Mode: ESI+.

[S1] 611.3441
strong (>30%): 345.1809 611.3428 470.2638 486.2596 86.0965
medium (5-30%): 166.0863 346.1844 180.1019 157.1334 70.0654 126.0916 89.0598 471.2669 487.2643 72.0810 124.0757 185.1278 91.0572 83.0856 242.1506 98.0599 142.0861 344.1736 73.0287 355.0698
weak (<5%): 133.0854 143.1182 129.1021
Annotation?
C33H47N4O7+; most likely C33H46N4O7 as [M+H]+. No structure assigned. (p = 0.77). tR 176 s.
Annotated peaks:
70.0654 C4H8N+
72.0810 C4H10N+
73.0287 C3H5O2+
83.0856 C6H11+
86.0965 C5H12N+
98.0599 C5H8NO+
124.0757 C7H10NO+
126.0916 C7H12NO+
142.0861 C7H12NO2+
157.1334 C8H17N2O+
166.0863 C9H12NO2+
180.1019 C10H14NO2+
185.1278 C9H17N2O2+
242.1506 C11H20N3O3+
345.1809 C19H25N2O4+
470.2638 C26H36N3O5+
486.2596 C26H36N3O6+
611.3428 C33H47N4O7+ precursor

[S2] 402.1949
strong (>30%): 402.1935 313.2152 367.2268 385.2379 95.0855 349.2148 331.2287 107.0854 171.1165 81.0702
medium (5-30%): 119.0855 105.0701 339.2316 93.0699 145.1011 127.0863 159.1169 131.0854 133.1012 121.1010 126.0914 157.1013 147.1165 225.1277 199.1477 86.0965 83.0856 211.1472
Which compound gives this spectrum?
By mass alone: 171.1165 C13H15+, 159.1169 C12H15+, 157.1013 C12H13+, 147.1165 C11H15+, 145.1011 C11H13+, 133.1012 C10H13+, 131.0854 C10H11+, 121.1010 C9H13+, 119.0855 C9H11+, 107.0854 C8H11+, 105.0701 C8H9+, 95.0855 C7H11+, 93.0699 C7H9+, 86.0965 C5H12N+, 83.0856 C6H11+, 81.0702 C6H9+. Often a marker: 86.0965 (leucine or isoleucine immonium); isomers are possible. Formula: undetermined. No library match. tR 176 s.

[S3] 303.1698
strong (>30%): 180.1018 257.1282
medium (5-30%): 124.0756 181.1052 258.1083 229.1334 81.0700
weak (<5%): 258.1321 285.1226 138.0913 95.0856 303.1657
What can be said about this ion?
Tentative composition C17H23N2O3+. A better scan would help confirm this. (p = 0.71). tR 179 s.
Annotated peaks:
81.0700 C6H9+
124.0756 C7H10NO+
180.1018 C10H14NO2+
229.1334 C14H17N2O+ (loss of C3H6O2)
257.1282 C15H17N2O2+ (loss of C2H6O)

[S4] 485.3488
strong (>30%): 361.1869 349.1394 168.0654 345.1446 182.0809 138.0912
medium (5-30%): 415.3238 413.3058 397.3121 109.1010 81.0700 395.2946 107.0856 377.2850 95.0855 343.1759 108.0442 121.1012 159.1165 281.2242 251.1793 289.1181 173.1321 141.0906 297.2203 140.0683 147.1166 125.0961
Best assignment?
By mass alone: 173.1321 C13H17+, 159.1165 C12H15+, 147.1166 C11H15+, 121.1012 C9H13+, 109.1010 C8H13+, 107.0856 C8H11+, 95.0855 C7H11+, 81.0700 C6H9+. Formula: undetermined. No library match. tR 182 s.

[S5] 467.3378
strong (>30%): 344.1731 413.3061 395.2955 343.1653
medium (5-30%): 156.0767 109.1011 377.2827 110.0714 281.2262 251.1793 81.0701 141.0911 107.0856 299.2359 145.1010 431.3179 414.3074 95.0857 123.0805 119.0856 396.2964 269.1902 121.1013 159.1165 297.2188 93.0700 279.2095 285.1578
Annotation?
C27H47O6+; most likely C27H46O6 as [M+H]+. No structure assigned. A better scan would help confirm this. (p = 0.88). tR 182 s.
Annotated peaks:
81.0701 C6H9+
93.0700 C7H9+
95.0857 C7H11+
107.0856 C8H11+
109.1011 C8H13+
119.0856 C9H11+
121.1013 C9H13+
123.0805 C8H11O+
141.0911 C8H13O2+
145.1010 C11H13+
159.1165 C12H15+
251.1793 C19H23+
377.2827 C27H37O+ (loss of H10O5)
395.2955 C27H39O2+ (loss of H8O4)
413.3061 C27H41O3+ (loss of 3 H2O)
431.3179 C27H43O4+ (loss of 2 H2O)

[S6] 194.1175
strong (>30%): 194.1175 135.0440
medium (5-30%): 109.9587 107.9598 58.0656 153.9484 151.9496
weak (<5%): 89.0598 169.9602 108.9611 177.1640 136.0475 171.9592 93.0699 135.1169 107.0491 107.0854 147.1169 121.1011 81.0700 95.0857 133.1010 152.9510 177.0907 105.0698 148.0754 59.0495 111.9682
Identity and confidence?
C11H16NO2+; most likely C11H15NO2 as [M+H]+. No structure assigned. tR 182 s.

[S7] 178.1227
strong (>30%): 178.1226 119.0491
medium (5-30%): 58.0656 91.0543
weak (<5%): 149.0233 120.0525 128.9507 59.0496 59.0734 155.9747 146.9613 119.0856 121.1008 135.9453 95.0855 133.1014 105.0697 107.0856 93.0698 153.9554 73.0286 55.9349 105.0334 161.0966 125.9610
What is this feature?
[M]+ of C11H16NO; best candidate, uncertain: trimethyl(phenacyl)azanium, C[N+](C)(C)CC(=O)c1ccccc1. (p = 0.62). tR 184 s.
Possible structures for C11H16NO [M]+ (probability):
trimethyl(phenacyl)azanium, C[N+](C)(C)CC(=O)c1ccccc1, p=62%
not listed, p=38%
Annotated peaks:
58.0656 C3H8N+
59.0496 C3H7O+
91.0543 C7H7+ (loss of C4H9NO)
119.0491 C8H7O+ (loss of C3H9N)
119.0856 C9H11+ (loss of C2H5NO)
121.1008 C9H13+ (loss of C2H3NO)
178.1226 C11H16NO+ precursor

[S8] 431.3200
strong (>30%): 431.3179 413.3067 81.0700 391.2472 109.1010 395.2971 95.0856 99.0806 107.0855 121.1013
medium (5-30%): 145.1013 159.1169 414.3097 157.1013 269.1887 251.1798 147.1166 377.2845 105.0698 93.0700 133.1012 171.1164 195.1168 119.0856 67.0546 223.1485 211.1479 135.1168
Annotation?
Mass differences fit 2 H2O to 395.2971. By mass alone: 171.1164 C13H15+, 159.1169 C12H15+, 157.1013 C12H13+, 147.1166 C11H15+, 145.1013 C11H13+, 135.1168 C10H15+, 133.1012 C10H13+, 121.1013 C9H13+, 119.0856 C9H11+, 109.1010 C8H13+, 107.0855 C8H11+, 105.0698 C8H9+, 95.0856 C7H11+, 93.0700 C7H9+, 81.0700 C6H9+, 67.0546 C5H7+. Formula: undetermined. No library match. tR 187 s.

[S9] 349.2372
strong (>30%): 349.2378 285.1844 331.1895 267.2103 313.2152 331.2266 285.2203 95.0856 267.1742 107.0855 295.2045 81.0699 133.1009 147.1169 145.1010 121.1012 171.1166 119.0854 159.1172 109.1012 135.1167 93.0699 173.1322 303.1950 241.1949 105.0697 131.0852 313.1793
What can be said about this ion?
Tentatively Alfadolone, CC12CC(=O)C3C(CCC4CC(O)CCC43C)C1CCC2C(=O)CO or a related isomer (C21H32O4, [M+H]+). (p = 0.63). tR 188 s.
Possible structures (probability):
Alfadolone, CC12CC(=O)C3C(CCC4CC(O)CCC43C)C1CCC2C(=O)CO as [M+H]+, p=45%
CC(=O)C1CCC2C3CCC4CC(O)C(O)CC4(C)C3C(=O)CC12C as [M+H]+, p=7%
CC(=O)C1(O)CCC2C3CCC4CC(O)CCC4(C)C3C(=O)CC21C as [M+H]+, p=6%
CC12CCC(O)CC1CCC1C2C(O)CC2(C)C1CCC2(O)C(=O)CO as [M+H-H2O]+, p=6%
not listed, p=36%
Annotated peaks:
81.0699 C6H9+
93.0699 C7H9+
95.0856 C7H11+
105.0697 C8H9+
107.0855 C8H11+
109.1012 C8H13+
119.0854 C9H11+
121.1012 C9H13+
131.0852 C10H11+
133.1009 C10H13+
135.1167 C10H15+
145.1010 C11H13+
147.1169 C11H15+
159.1172 C12H15+
171.1166 C13H15+
173.1322 C13H17+
241.1949 C18H25+
267.1742 C19H23O+ (loss of C2H10O3)
267.2103 C20H27+ (loss of CH6O4)
285.1844 C19H25O2+ (loss of C2H8O2)
285.2203 C20H29O+ (loss of CH2O2 + H2O)
295.2045 C21H27O+ (loss of 3 H2O)
303.1950 C19H27O3+ (loss of C2H6O)
313.2152 C21H29O2+ (loss of 2 H2O)
331.2266 C21H31O3+ (loss of H2O)
349.2378 C21H33O4+ precursor

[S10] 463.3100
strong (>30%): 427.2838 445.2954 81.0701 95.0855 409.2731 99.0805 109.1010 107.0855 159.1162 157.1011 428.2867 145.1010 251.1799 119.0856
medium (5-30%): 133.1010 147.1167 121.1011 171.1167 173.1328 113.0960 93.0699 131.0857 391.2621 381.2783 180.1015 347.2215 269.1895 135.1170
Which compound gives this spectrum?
By mass alone: 173.1328 C13H17+, 171.1167 C13H15+, 159.1162 C12H15+, 157.1011 C12H13+, 147.1167 C11H15+, 145.1010 C11H13+, 135.1170 C10H15+, 133.1010 C10H13+, 131.0857 C10H11+, 121.1011 C9H13+, 119.0856 C9H11+, 109.1010 C8H13+, 107.0855 C8H11+, 95.0855 C7H11+, 93.0699 C7H9+, 81.0701 C6H9+. Formula: undetermined. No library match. tR 192 s.

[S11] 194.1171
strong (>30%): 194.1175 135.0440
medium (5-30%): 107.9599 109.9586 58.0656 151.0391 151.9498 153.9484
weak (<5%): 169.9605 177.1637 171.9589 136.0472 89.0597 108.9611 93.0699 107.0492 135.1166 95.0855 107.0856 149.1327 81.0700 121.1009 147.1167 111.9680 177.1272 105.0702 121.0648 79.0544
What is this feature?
C11H16NO2+; most likely C11H15NO2 as [M+H]+. No structure assigned. tR 199 s.

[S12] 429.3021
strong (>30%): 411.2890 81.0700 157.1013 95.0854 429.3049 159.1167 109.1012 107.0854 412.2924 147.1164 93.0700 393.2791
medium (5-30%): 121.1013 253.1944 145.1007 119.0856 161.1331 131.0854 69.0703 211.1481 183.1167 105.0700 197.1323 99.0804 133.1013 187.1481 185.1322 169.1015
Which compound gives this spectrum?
Mass differences fit 2 H2O to 393.2791. By mass alone: 169.1015 C13H13+, 161.1331 C12H17+, 159.1167 C12H15+, 157.1013 C12H13+, 147.1164 C11H15+, 145.1007 C11H13+, 133.1013 C10H13+, 131.0854 C10H11+, 121.1013 C9H13+, 119.0856 C9H11+, 109.1012 C8H13+, 107.0854 C8H11+, 105.0700 C8H9+, 95.0854 C7H11+, 93.0700 C7H9+, 81.0700 C6H9+, 69.0703 C5H9+. Formula: undetermined. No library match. tR 199 s.

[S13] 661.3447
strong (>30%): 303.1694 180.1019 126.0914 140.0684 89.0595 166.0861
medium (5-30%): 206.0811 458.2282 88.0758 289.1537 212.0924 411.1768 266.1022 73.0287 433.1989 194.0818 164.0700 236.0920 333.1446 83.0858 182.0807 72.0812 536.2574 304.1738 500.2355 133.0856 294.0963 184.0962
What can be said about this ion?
Tentative composition C33H49N4O10+. (p = 0.50). tR 200 s.
Annotated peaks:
72.0812 C4H10N+
73.0287 C3H5O2+
83.0858 C6H11+
88.0758 C4H10NO+
89.0595 C4H9O2+
126.0914 C7H12NO+
133.0856 C6H13O3+
140.0684 C5H8N4O+•
164.0700 C9H10NO2+
166.0861 C9H12NO2+
180.1019 C10H14NO2+
182.0807 C9H12NO3+
184.0962 C9H14NO3+
194.0818 C10H12NO3+
206.0811 C11H12NO3+
212.0924 C10H14NO4+
236.0920 C12H14NO4+
266.1022 C13H16NO5+
289.1537 C16H21N2O3+
294.0963 C14H16NO6+
303.1694 C17H23N2O3+
333.1446 C17H21N2O5+
411.1768 C19H27N2O8+
433.1989 C22H29N2O7+
458.2282 C24H32N3O6+
500.2355 C23H36N2O10+•
536.2574 C26H38N3O9+

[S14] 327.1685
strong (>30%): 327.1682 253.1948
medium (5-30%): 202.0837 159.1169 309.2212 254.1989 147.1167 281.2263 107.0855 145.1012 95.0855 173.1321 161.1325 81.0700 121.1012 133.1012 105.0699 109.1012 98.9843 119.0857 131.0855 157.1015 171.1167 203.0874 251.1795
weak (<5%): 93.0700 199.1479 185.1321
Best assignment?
By mass alone: 173.1321 C13H17+, 171.1167 C13H15+, 161.1325 C12H17+, 159.1169 C12H15+, 157.1015 C12H13+, 147.1167 C11H15+, 145.1012 C11H13+, 133.1012 C10H13+, 131.0855 C10H11+, 121.1012 C9H13+, 119.0857 C9H11+, 109.1012 C8H13+, 107.0855 C8H11+, 105.0699 C8H9+, 95.0855 C7H11+, 93.0700 C7H9+, 81.0700 C6H9+. Formula: undetermined. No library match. tR 201 s.

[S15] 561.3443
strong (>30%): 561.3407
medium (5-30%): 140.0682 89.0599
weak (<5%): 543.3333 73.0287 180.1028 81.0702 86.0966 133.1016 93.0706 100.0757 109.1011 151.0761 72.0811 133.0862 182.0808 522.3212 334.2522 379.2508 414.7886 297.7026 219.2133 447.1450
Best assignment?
Mass differences fit H2O to 543.3333. By mass alone: 133.1016 C10H13+, 109.1011 C8H13+, 93.0706 C7H9+, 89.0599 C4H9O2+, 86.0966 C5H12N+, 81.0702 C6H9+, 73.0287 C3H5O2+, 72.0811 C4H10N+. Often a marker: 89.0599 (polyethylene glycol unit), 86.0966 (leucine or isoleucine immonium); isomers are possible. Formula: undetermined. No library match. tR 202 s.

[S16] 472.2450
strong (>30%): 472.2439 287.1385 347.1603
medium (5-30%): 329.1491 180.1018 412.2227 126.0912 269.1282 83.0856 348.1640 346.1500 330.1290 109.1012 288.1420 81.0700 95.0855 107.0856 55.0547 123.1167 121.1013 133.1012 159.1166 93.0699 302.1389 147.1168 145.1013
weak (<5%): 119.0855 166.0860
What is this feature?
Tentative composition C25H34N3O6+. (p = 0.59). tR 209 s.
Annotated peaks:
55.0547 C4H7+
81.0700 C6H9+
83.0856 C6H11+
93.0699 C7H9+
95.0855 C7H11+
107.0856 C8H11+
109.1012 C8H13+
119.0855 C9H11+
121.1013 C9H13+
123.1167 C9H15+
126.0912 C7H12NO+
133.1012 C10H13+
145.1013 C11H13+
147.1168 C11H15+
159.1166 C12H15+
166.0860 C9H12NO2+
180.1018 C10H14NO2+
269.1282 C16H17N2O2+
287.1385 C16H19N2O3+
302.1389 C17H20NO4+
329.1491 C18H21N2O4+
346.1500 C18H22N2O5+•
347.1603 C18H23N2O5+
412.2227 C23H30N3O4+ (loss of C2H4O2)
472.2439 C25H34N3O6+ precursor

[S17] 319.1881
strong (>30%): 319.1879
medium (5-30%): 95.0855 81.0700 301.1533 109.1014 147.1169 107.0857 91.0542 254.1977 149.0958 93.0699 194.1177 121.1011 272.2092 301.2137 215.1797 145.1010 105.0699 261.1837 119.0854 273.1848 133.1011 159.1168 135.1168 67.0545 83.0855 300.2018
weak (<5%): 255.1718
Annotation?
Tentative composition C17H28NaO4+. (p = 0.80). tR 212 s.
Annotated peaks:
67.0545 C5H7+
81.0700 C6H9+
83.0855 C6H11+
91.0542 C7H7+
93.0699 C7H9+
95.0855 C7H11+
105.0699 C8H9+
107.0857 C8H11+
109.1014 C8H13+
119.0854 C9H11+
121.1011 C9H13+
133.1011 C10H13+
135.1168 C10H15+
145.1010 C11H13+
147.1169 C11H15+
149.0958 C10H13O+
159.1168 C12H15+
215.1797 C16H23+
255.1718 C16H24NaO+ (loss of CH2O2 + H2O)
319.1879 C17H28NaO4+ precursor

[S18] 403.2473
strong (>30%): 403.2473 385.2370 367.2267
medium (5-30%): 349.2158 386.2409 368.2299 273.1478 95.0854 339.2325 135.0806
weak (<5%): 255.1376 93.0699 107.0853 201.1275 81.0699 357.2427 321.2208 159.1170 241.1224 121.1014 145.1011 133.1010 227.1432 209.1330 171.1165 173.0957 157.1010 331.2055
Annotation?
C24H35O5+; most likely C24H34O5 as [M+H]+. No structure assigned. A better scan would help confirm this. (p = 0.77). tR 212 s.
Possible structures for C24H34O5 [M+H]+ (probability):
Lucidone A, CC(=O)C1CC(=O)C2(C)C3=C(C(=O)CC12C)C1(C)CCC(O)C(C)(C)C1CC3O, p=6%
C=C1C2(C)CC3C4(C)CCC(=O)C(C)(C)C4CCC3(C)C1(C(=O)OC)C(=O)C2O, p=4%
CC(CCC(=O)O)C1CCC2C3CC(=O)C4CC(=O)CCC4(C)C3CC(=O)C12C, p=4%
not listed, p=86%
Annotated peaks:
81.0699 C6H9+
93.0699 C7H9+
95.0854 C7H11+
107.0853 C8H11+
121.1014 C9H13+
133.1010 C10H13+
135.0806 C9H11O+
145.1011 C11H13+
157.1010 C12H13+
159.1170 C12H15+
171.1165 C13H15+
173.0957 C12H13O+
201.1275 C14H17O+
209.1330 C16H17+
227.1432 C16H19O+
241.1224 C16H17O2+
255.1376 C17H19O2+
273.1478 C17H21O3+
321.2208 C23H29O+ (loss of CH6O4)
331.2055 C24H27O+ (loss of H8O4)
339.2325 C23H31O2+ (loss of CH2O2 + H2O)
349.2158 C24H29O2+ (loss of 3 H2O)
357.2427 C23H33O3+ (loss of CH2O2)
367.2267 C24H31O3+ (loss of 2 H2O)
385.2370 C24H33O4+ (loss of H2O)
403.2473 C24H35O5+ precursor

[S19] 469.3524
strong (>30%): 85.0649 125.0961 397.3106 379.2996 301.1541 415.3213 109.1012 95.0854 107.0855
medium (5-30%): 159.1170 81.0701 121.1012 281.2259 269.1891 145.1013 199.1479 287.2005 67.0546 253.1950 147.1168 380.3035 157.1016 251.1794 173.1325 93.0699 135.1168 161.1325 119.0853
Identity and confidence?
C27H49O6+; most likely C27H48O6 as [M+H]+. No structure assigned. A better scan would help confirm this. (p = 0.83). tR 217 s.
Annotated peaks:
67.0546 C5H7+
81.0701 C6H9+
85.0649 C5H9O+
93.0699 C7H9+
95.0854 C7H11+
107.0855 C8H11+
109.1012 C8H13+
119.0853 C9H11+
121.1012 C9H13+
125.0961 C8H13O+
135.1168 C10H15+
145.1013 C11H13+
147.1168 C11H15+
157.1016 C12H13+
159.1170 C12H15+
161.1325 C12H17+
173.1325 C13H17+
199.1479 C15H19+
251.1794 C19H23+
253.1950 C19H25+
379.2996 C27H39O+ (loss of H10O5)
397.3106 C27H41O2+ (loss of H8O4)
415.3213 C27H43O3+ (loss of 3 H2O)

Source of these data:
Organism or sample type: Rattus norvegicus
Mass spectrometer: Q Exactive
Preparation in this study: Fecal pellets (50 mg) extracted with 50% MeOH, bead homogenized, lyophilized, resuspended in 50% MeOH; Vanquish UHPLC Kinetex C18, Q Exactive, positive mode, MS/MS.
Material: feces
Data set: ONR RatStudy
